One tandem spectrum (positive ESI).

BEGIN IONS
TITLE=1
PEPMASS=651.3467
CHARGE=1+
651.348 32 precursor
497.272 29 C22H37N6O7+ loss of C7H10N2O2
252.133 9
155.082 29 C7H11N2O2+
127.087 58 C6H11N2O+
126.055 7 C6H8NO2+
115.087 5 C5H11N2O+
98.060 7 C5H8NO+
70.065 100 C4H8N+
69.893 4
END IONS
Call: Ion formula probably C29H47N8O9+. Another ion of the same compound would help confirm this. RT 3.3 min.

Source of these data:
Sample origin: Homo sapiens
Mass spectrometer: Q Exactive
Treatment: after Trikafta
Clinical group: cystic fibrosis
Title: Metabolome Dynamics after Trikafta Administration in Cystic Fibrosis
